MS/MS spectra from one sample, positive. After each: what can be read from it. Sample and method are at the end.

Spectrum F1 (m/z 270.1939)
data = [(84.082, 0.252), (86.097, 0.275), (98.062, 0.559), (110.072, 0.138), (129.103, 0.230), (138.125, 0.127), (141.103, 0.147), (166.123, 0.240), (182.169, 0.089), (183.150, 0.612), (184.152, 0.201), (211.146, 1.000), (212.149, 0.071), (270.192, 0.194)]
Ion formula probably C12H24N5O2+. This scan alone may not settle the call. Retention 1.6 min.

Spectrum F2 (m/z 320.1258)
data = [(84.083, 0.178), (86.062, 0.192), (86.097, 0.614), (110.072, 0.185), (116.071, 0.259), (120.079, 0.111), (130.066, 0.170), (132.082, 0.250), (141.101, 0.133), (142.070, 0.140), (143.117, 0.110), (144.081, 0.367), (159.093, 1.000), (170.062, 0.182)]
Composition C15H18N3O5+; not identified further. This scan alone may not settle the call. Retention 1.6 min.

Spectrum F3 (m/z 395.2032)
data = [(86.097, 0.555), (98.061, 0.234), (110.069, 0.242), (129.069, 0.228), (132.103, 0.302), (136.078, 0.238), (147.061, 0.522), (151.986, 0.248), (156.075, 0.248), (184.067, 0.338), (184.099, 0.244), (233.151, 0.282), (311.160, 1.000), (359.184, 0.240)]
Ion formula probably C16H31N2O9+. This scan alone may not settle the call. Retention 1.3 min.

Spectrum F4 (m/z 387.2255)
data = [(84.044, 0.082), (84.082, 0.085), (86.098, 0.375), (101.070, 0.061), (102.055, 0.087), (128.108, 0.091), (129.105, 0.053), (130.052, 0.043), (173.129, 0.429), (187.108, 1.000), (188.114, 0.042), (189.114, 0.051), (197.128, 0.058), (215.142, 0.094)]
Ion formula probably C17H31N4O6+. Confidence 0.67. Retention 1.3 min.
Fragment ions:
84.044 C4H6NO+
84.082 C5H10N+
101.070 C4H9N2O+
102.055 C4H8NO2+
128.108 C7H14NO+
173.129 C8H17N2O2+
187.108 C8H15N2O3+
197.128 C10H17N2O2+ (C7H14N2O4 lost)
215.142 C15H19O+ (C2H12N4O5 lost)

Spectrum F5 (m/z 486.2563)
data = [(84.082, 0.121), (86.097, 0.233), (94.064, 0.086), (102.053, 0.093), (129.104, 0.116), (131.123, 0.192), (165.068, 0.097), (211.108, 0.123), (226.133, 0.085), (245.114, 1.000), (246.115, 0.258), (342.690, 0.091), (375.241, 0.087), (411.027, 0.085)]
Ion formula probably C21H36N5O8+. This scan alone may not settle the call. Confidence 0.70. Retention 1.7 min.
Fragment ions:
84.082 C5H10N+
86.097 C5H12N+
211.108 C10H15N2O3+
226.133 C14H16N3+
245.114 C10H17N2O5+

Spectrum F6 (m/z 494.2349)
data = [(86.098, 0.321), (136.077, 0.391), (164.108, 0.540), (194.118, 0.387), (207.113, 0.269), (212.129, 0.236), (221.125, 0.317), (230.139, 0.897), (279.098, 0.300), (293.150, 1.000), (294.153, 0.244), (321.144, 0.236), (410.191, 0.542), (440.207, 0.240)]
Ion C20H36N3O11+, likely [M+H]+ of C20H35N3O11; structure open. This scan alone may not settle the call. Confidence 0.71. Retention 1.6 min.
Fragment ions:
164.108 C10H14NO+
194.118 C11H16NO2+
207.113 C11H15N2O2+
212.129 C11H18NO3+
230.139 C11H20NO4+
410.191 C19H28N3O7+ (CH8O4 lost)

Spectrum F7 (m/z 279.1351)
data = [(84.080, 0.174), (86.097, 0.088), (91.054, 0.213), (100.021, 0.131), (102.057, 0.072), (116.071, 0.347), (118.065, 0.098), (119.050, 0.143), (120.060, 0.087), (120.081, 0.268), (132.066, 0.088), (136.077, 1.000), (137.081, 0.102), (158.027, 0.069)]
Ion C14H19N2O4+, likely [M+H]+ of C14H18N2O4; structure open. Confidence 0.80. Retention 1.5 min.
Fragment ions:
84.080 C5H10N+ (C9H9NO4 lost)
86.097 C5H12N+ (C9H7NO4 lost)
91.054 C7H7+ (C7H12N2O4 lost)
116.071 C5H10NO2+ (C9H9NO2 lost)
118.065 C8H8N+ (C6H11NO4 lost)
119.050 C8H7O+ (C6H12N2O3 lost)
120.081 C8H10N+ (C6H9NO4 lost)
132.066 C5H10NO3+ (C9H9NO lost)
136.077 C8H10NO+ (C6H9NO3 lost)

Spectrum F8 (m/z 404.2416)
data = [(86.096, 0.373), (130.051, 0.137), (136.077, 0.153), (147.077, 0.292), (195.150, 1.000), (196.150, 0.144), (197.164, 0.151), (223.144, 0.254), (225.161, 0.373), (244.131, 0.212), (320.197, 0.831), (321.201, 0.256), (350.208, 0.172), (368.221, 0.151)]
Ion formula probably C18H34N3O7+. This scan alone may not settle the call. Confidence 0.71. Retention 1.3 min.
Fragment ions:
86.096 C5H12N+
147.077 C5H11N2O3+
195.150 C11H19N2O+
197.164 C11H21N2O+
223.144 C12H19N2O2+ (C6H15NO5 lost)
225.161 C12H21N2O2+ (C6H13NO5 lost)
320.197 C17H26N3O3+ (CH8O4 lost)
350.208 C18H28N3O4+ (3 H2O lost)

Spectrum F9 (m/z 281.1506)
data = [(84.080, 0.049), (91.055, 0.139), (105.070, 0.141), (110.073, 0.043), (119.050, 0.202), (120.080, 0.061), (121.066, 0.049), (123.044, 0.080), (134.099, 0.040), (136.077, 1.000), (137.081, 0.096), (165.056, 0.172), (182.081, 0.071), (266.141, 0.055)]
[M+H]+ of C14H20N2O4; a weak lead is Tyrosyl-Valine, CC(C)C(NC(=O)C(N)Cc1ccc(O)cc1)C(=O)O or something close to it. Retention 1.4 min.

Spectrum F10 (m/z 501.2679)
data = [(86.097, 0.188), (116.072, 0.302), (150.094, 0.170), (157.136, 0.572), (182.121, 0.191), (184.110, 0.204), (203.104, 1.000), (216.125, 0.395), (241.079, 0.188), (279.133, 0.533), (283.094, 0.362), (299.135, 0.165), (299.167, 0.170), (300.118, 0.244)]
Ion C21H37N6O8+, likely [M+H]+ of C21H36N6O8; structure open. This scan alone may not settle the call. Confidence 0.91. Retention 1.4 min.
Candidates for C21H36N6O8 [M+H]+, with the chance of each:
CC(C)CC(NC(=O)C(C)N)C(=O)NC(CC(N)=O)C(=O)N1CCCC1C(=O)NC(CO)C(=O)O (in silico): 6%
CCC(C)C(NC(=O)C(C)N)C(=O)NC(CC(N)=O)C(=O)N1CCCC1C(=O)NC(CO)C(=O)O (in silico): 4%
other: 90%
Fragment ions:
86.097 C5H12N+
203.104 C9H11N6+
216.125 C11H14N5+
279.133 C14H19N2O4+
299.135 C12H19N4O5+
299.167 C8H23N6O6+
300.118 C12H18N3O6+

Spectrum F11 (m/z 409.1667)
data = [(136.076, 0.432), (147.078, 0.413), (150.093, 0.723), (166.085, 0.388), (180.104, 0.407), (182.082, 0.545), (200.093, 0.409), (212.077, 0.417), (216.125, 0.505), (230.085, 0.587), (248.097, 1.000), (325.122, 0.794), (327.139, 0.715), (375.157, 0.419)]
Small ions: 136.076 C8H10NO+. Often a marker: 136.076 (tyrosine immonium); isomers are possible. Retention 1.4 min.

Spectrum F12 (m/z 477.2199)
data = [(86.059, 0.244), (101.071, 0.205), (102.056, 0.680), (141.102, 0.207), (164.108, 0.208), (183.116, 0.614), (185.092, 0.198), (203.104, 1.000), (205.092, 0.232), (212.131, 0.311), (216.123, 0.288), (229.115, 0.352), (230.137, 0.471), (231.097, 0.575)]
Ion C19H33N4O10+, likely [M+H]+ of C19H32N4O10; structure open. This scan alone may not settle the call. Confidence 0.90. Retention 1.4 min.
Fragment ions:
101.071 C4H9N2O+
141.102 C7H13N2O+
185.092 C8H13N2O3+
203.104 C8H15N2O4+
212.131 C14H16N2+•
216.123 C10H18NO4+
229.115 C5H17N4O6+
231.097 C9H15N2O5+

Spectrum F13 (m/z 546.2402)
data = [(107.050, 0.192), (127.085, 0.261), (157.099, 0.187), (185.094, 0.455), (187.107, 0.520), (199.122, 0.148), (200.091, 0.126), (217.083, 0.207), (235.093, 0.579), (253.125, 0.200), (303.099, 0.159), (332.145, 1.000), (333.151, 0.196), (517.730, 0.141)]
Ion formula probably C22H36N5O11+. Confidence 0.55. Retention 1.6 min.
Fragment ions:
107.050 C7H7O+
185.094 C11H11N3+•
187.107 C8H15N2O3+
200.091 C9H14NO4+
235.093 C8H15N2O6+
332.145 C13H22N3O7+

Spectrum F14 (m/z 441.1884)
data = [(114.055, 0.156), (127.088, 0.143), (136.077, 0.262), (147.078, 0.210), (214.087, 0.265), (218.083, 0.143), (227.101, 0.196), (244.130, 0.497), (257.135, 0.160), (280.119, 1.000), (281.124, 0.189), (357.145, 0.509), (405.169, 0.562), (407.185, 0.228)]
Ion C20H29N2O9+, likely [M+H]+ of C20H28N2O9; structure open. This scan alone may not settle the call. Confidence 0.81. Retention 1.3 min.
Candidates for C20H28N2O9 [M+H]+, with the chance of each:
O=C(CNC(Cc1ccc(O)cc1)C(=O)N1CCCC1C(=O)O)C(O)C(O)C(O)CO (in silico): 6%
O=C(O)C1CCCN1C(=O)C(Cc1ccc(O)cc1)NCC1(O)OC(CO)C(O)C1O (in silico): 5%
other: 89%
Fragment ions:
114.055 C5H8NO2+
214.087 C13H12NO2+
218.083 C15H10N2+•
257.135 C8H21N2O7+ (C12H8O2 lost)
280.119 C14H18NO5+ (C6H11NO4 lost)
357.145 C19H21N2O5+ (CH8O4 lost)

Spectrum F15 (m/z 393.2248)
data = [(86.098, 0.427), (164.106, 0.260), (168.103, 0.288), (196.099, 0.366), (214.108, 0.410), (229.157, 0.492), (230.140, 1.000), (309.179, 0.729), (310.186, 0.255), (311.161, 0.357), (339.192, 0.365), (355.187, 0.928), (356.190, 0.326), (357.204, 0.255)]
Ion C17H33N2O8+, likely [M+H]+ of C17H32N2O8; structure open. Confidence 0.88. Retention 1.7 min.
Fragment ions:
164.106 C10H14NO+
196.099 C13H12N2+•
214.108 C10H16NO4+ (C7H17NO4 lost)
230.140 C14H18N2O+•
310.186 C13H28NO7+ (C4H5NO lost)
311.161 C15H23N2O5+ (C2H10O3 lost)
339.192 C17H27N2O5+ (3 H2O lost)
357.204 C17H29N2O6+ (2 H2O lost)

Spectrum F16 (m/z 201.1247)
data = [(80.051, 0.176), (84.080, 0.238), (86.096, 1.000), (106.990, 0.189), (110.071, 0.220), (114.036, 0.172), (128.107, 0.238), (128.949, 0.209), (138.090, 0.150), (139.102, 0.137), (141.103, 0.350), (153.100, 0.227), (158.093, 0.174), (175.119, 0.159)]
Composition C9H17N2O3+; not identified further. This scan alone may not settle the call. Retention 1.4 min.

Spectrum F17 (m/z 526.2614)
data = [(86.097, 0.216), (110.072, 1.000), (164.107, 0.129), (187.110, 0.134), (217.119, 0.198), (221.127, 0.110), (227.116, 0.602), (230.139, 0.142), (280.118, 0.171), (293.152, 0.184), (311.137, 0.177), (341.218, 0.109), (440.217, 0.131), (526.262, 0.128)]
Ion C22H36N7O8+, likely [M+H]+ of C22H35N7O8; structure open. This scan alone may not settle the call. Confidence 0.87. Retention 1.5 min.
Candidates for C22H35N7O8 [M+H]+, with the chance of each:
CCC(C)C(NC(=O)CNC(=O)C(N)CCC(=O)O)C(=O)NC(Cc1cnc[nH]1)C(=O)NC(C)C(=O)O (in silico): 11%
CC(C)CC(NC(=O)CNC(=O)C(N)CCC(=O)O)C(=O)NC(Cc1cnc[nH]1)C(=O)NC(C)C(=O)O: 6%
other: 83%
Fragment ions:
86.097 C5H12N+
110.072 C5H8N3+
164.107 C10H14NO+
187.110 C11H13N3+•
311.137 C15H21NO6+•
526.262 C22H36N7O8+ precursor

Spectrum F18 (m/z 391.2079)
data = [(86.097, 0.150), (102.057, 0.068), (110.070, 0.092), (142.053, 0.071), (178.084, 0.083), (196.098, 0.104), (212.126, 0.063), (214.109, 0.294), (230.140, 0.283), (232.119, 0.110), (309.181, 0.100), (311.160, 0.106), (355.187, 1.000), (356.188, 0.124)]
Ion C17H31N2O8+, likely [M+H]+ of C17H30N2O8; structure open. This scan alone may not settle the call. Confidence 0.77. Retention 1.7 min.
Fragment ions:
86.097 C5H12N+
214.109 C13H14N2O+•
230.140 C14H18N2O+•
232.119 C10H18NO5+ (C7H13NO3 lost)
309.181 C16H25N2O4+ (CH6O4 lost)
311.160 C15H23N2O5+ (C2H8O3 lost)
355.187 C17H27N2O6+ (2 H2O lost)

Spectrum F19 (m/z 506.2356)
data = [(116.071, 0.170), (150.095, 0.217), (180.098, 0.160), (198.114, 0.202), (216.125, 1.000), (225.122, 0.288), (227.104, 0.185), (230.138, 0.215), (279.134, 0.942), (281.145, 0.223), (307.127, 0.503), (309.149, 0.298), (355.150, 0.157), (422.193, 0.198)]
Ion C21H36N3O11+, likely [M+H]+ of C21H35N3O11; structure open. Confidence 0.72. Retention 1.3 min.
Candidates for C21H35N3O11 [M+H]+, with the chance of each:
CC(C)C(NCC(=O)C(O)C(O)C(O)CO)C(=O)NC(CCC(=O)O)C(=O)N1CCCC1C(=O)O (in silico): 13%
other: 87%
Fragment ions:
116.071 C5H10NO2+
180.098 C5H14N3O4+
198.114 C13H14N2+•
216.125 C13H16N2O+•
225.122 C11H17N2O3+
227.104 C13H13N3O+•
230.138 C11H20NO4+
279.134 C14H19N2O4+
309.149 C20H21O3+ (CH15N3O8 lost)
355.150 C16H23N2O7+ (C5H13NO4 lost)
422.193 C20H28N3O7+ (CH8O4 lost)

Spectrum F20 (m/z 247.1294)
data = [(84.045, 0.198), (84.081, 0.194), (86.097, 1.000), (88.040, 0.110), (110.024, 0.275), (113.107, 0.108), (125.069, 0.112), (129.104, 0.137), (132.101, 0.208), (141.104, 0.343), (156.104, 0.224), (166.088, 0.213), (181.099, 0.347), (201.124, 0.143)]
[M+H]+ of C10H18N2O5; a weak lead is aspartylleucine, CC(C)CC(NC(=O)C(N)CC(=O)O)C(=O)O or something close to it. Class: Carboxylic acids and derivatives. Confidence 0.57. Retention 1.2 min.
Candidates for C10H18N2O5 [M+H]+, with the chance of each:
aspartylleucine, CC(C)CC(NC(=O)C(N)CC(=O)O)C(=O)O: 57%
Asp-Ile, CCC(C)C(NC(=O)C(N)CC(=O)O)C(=O)O: 4%
other: 39%
Fragment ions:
84.045 C4H6NO+ (C6H13NO4 lost)
84.081 C5H10N+ (C5H9NO5 lost)
86.097 C5H12N+ (C5H7NO5 lost)
88.040 C3H6NO2+ (C7H13NO3 lost)
110.024 C5H4NO2+ (C5H15NO3 lost)
113.107 C6H13N2+ (C4H6O5 lost)
132.101 C6H14NO2+ (C4H5NO3 lost)
201.124 C9H17N2O3+ (CH2O2 lost)

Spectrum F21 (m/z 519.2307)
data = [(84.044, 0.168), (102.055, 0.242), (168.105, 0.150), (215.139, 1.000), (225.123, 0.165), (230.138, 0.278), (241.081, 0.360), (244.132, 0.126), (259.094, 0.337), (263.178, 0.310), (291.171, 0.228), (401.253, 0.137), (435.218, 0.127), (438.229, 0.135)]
Ion C21H35N4O11+, likely [M+H]+ of C21H34N4O11; structure open. Class: Polypeptides. This scan alone may not settle the call. Confidence 0.91. Retention 1.7 min.
Candidates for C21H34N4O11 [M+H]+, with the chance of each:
CC(C)CC(NC(=O)C(N)CCC(=O)O)C(=O)NC(CCC(=O)O)C(=O)NC(CCC(=O)O)C(=O)O (in silico): 8%
CCC(C)C(NC(=O)C(N)CCC(=O)O)C(=O)NC(CCC(=O)O)C(=O)NC(CCC(=O)O)C(=O)O (in silico): 4%
other: 88%
Fragment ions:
84.044 C4H6NO+
102.055 C4H8NO2+
215.139 C10H19N2O3+
225.123 C11H17N2O3+
230.138 C11H20NO4+
241.081 C10H13N2O5+
244.132 C15H18NO2+
259.094 C13H13N3O3+•
291.171 C16H23N2O3+
401.253 C19H35N3O6+•

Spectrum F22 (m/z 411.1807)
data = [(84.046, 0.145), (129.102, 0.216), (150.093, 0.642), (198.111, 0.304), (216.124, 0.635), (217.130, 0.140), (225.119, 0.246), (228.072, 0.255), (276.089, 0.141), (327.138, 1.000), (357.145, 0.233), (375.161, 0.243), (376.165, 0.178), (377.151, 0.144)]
Ion C16H31N2O8S+, likely [M+H]+ of C16H30N2O8S; structure open. Confidence 0.84. Retention 1.3 min.
Candidates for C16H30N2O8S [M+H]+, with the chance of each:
CSCCC(NC(=O)C(NCC(=O)C(O)C(O)C(O)CO)C(C)C)C(=O)O (in silico): 9%
CSCCC(NC(=O)C(NCC1(O)OCC(O)C(O)C1O)C(C)C)C(=O)O (in silico): 4%
other: 87%
Fragment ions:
129.102 C6H13N2O+
216.124 C10H18NO4+ (C6H13NO4S lost)
225.119 C12H19NOS+•
228.072 C6H14NO8+ (C10H17NS lost)
276.089 C11H18NO5S+ (C5H13NO3 lost)
327.138 C15H23N2O4S+ (CH8O4 lost)
376.165 C16H28N2O6S+•
377.151 C16H27NO7S+•

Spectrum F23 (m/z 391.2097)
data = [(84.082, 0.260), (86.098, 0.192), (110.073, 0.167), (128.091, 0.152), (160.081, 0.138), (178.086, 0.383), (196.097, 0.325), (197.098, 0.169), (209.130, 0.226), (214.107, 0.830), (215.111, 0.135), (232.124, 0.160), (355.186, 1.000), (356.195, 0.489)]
Ion formula probably C17H31N2O8+. This scan alone may not settle the call. Confidence 0.59. Retention 1.6 min.
Fragment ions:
178.086 C10H12NO2+
196.097 C10H14NO3+ (C7H17NO5 lost)
214.107 C10H16NO4+ (C7H15NO4 lost)
355.186 C17H27N2O6+ (2 H2O lost)
356.195 C17H28N2O6+•

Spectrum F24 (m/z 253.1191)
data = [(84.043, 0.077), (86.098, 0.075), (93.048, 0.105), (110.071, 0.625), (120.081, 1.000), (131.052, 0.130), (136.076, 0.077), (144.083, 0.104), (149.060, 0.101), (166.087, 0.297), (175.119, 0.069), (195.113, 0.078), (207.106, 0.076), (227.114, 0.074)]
Ion C12H17N2O4+, likely [M+H]+ of C12H16N2O4; structure open. Confidence 0.80. Retention 1.6 min.
Fragment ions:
84.043 C4H6NO+ (C8H11NO3 lost)
120.081 C8H10N+ (C4H7NO4 lost)
136.076 C8H10NO+ (C4H7NO3 lost)
149.060 C9H9O2+ (C3H8N2O2 lost)
166.087 C9H12NO2+ (C3H5NO2 lost)
195.113 C10H15N2O2+ (C2H2O2 lost)

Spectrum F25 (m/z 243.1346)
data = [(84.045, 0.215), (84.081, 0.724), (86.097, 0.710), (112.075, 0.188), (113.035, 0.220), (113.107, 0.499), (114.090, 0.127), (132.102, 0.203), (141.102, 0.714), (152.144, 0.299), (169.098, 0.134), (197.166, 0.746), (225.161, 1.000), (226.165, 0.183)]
Ion C11H19N2O4+, likely [M+H]+ of C11H18N2O4; structure open. Confidence 0.88. Retention 1.4 min.
Fragment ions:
84.045 C4H6NO+ (C7H13NO3 lost)
84.081 C5H10N+ (C6H9NO4 lost)
86.097 C5H12N+ (C6H7NO4 lost)
112.075 C6H10NO+ (C5H9NO3 lost)
113.035 C4H5N2O2+ (C7H14O2 lost)
113.107 C6H13N2+ (C5H6O4 lost)
132.102 C6H14NO2+ (C5H5NO2 lost)
141.102 C7H13N2O+ (C4H6O3 lost)
152.144 C10H18N+ (CHNO4 lost)
169.098 C8H13N2O2+ (C3H6O2 lost)

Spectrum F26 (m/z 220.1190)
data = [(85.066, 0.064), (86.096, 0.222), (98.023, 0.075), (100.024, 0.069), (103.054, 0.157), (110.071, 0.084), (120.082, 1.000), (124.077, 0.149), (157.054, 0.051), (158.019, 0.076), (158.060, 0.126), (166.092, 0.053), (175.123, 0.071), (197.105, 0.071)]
Composition C9H18NO5+; not identified further. This scan alone may not settle the call. Retention 1.3 min.

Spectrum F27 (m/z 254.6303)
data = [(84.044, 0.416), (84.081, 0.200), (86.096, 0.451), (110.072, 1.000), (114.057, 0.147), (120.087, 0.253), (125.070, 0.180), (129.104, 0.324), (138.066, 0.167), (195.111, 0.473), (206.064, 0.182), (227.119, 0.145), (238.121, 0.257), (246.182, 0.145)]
No confident match or formula. Retention 1.4 min.

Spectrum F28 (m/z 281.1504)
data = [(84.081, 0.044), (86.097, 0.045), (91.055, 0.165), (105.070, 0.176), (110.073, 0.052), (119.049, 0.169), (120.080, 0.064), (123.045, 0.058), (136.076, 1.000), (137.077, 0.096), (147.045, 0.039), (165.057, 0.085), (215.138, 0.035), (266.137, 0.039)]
[M+H]+ of C14H20N2O4; a weak lead is Tyrosyl-Valine, CC(C)C(NC(=O)C(N)Cc1ccc(O)cc1)C(=O)O or something close to it. Class: Carboxylic acids and derivatives. Confidence 0.51. Retention 1.4 min.
Candidates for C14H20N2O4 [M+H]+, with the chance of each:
Tyrosyl-Valine, CC(C)C(NC(=O)C(N)Cc1ccc(O)cc1)C(=O)O: 51%
Val-Tyr, CC(C)C(N)C(=O)NC(Cc1ccc(O)cc1)C(=O)O: 4%
other: 45%
Fragment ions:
84.081 C5H10N+ (C9H11NO4 lost)
86.097 C5H12N+ (C9H9NO4 lost)
91.055 C7H7+ (C7H14N2O4 lost)
105.070 C8H9+ (C6H12N2O4 lost)
119.049 C8H7O+ (C6H14N2O3 lost)
120.080 C8H10N+ (C6H11NO4 lost)
136.076 C8H10NO+ (C6H11NO3 lost)

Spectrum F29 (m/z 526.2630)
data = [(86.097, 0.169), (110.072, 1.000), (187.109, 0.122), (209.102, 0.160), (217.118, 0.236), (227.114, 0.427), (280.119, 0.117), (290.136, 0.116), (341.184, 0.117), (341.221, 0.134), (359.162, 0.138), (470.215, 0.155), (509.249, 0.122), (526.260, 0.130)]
Ion C22H36N7O8+, likely [M+H]+ of C22H35N7O8; structure open. This scan alone may not settle the call. Confidence 0.89. Retention 1.4 min.
Candidates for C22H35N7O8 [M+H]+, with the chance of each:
CCC(C)C(NC(=O)CNC(=O)C(N)CCC(=O)O)C(=O)NC(Cc1cnc[nH]1)C(=O)NC(C)C(=O)O (in silico): 11%
CC(C)CC(NC(=O)CNC(=O)C(N)CCC(=O)O)C(=O)NC(Cc1cnc[nH]1)C(=O)NC(C)C(=O)O: 6%
other: 83%
Fragment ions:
86.097 C5H12N+
209.102 C8H17O6+
217.118 C9H17N2O4+
359.162 C19H23N2O5+ (C3H13N5O3 lost)
526.260 C22H36N7O8+ precursor

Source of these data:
Organism: Prevotella oralis
Instrument: maXis
Preparation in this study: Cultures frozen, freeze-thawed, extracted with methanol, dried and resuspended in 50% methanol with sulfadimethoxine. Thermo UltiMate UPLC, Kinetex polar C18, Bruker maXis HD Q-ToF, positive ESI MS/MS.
Run details: strain: Prevotella oralis HGA0225; time: 72 h anaerobic incubation; method: polar C18 reverse phase, positive ESI, maXis Q-ToF; extract: methanol; material: bacterial culture; medium: reinforced clostridial medium with bile salts
Dataset: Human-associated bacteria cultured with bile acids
